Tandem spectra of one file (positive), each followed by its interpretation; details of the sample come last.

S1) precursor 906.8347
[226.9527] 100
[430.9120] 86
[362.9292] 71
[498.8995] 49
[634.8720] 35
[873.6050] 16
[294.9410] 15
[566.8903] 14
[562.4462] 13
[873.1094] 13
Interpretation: Reads as salt cluster ion (C13H13O26Na14+). Observed at 9.5 min.

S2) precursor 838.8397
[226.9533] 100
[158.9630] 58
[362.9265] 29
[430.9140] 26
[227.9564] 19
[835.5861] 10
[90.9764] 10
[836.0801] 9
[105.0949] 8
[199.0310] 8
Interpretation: Reads as salt cluster ion (C12H8O20F6Na11+). This scan alone may not settle the call. Observed at 9.5 min.

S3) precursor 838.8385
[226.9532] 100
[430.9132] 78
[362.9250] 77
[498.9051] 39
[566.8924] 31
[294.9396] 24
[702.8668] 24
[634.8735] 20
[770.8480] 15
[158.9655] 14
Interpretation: Reads as salt cluster ion (C12H8O20F6Na11+). Observed at 9.6 min.

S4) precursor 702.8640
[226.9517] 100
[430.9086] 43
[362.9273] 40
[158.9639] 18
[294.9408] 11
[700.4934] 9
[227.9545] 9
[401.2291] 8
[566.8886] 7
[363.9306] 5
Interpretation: Reads as salt cluster ion (C10H6O16F6Na9+). Observed at 9.6 min.

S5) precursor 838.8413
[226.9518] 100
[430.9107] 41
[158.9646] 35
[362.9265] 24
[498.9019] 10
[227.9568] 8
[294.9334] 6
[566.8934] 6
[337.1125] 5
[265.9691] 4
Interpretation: Reads as salt cluster ion (C12H8O20F6Na11+). Observed at 9.6 min.

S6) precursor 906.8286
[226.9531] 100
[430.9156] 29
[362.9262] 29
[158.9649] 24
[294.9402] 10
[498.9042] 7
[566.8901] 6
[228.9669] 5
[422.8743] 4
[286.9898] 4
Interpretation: Reads as salt cluster ion (C13H13O26Na14+). Observed at 9.6 min.

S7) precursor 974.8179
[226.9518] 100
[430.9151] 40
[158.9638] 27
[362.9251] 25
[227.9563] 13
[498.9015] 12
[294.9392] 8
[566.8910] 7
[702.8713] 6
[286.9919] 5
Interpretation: Ion formula probably C63H108NO6+. This scan alone may not settle the call. Much of the strong signal is not assigned to this ion. Observed at 9.6 min.

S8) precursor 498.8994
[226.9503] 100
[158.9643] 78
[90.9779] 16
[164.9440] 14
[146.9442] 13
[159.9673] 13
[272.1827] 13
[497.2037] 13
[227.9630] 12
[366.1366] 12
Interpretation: Reads as inorganic or metal-containing ion. This scan alone may not settle the call. Observed at 9.6 min.

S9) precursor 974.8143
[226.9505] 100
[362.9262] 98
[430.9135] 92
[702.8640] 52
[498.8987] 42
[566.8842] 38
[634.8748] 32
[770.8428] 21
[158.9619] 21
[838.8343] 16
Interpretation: Ion formula probably C63H108NO6+. This scan alone may not settle the call. Much of the strong signal is not assigned to this ion. Observed at 9.6 min.

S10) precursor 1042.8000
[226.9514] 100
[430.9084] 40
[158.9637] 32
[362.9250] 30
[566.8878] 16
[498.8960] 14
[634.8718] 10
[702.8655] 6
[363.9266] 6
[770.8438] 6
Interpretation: Ion formula probably C64H109NNaO8+. Another ion of the same compound would help confirm this. Much of the strong signal is not assigned to this ion. Observed at 9.6 min.

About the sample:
Source given for the study: Homo sapiens
Acquired on: maXis
Preparation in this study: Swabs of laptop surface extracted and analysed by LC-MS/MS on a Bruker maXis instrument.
Study design: Swab samples were collected from a laptop surface and analysed by LC-MS/MS to profile surface chemistry.
Material: laptop surface swab
Setting: laptop surface
Reinjection: yes
Study: laptop v3
Accession: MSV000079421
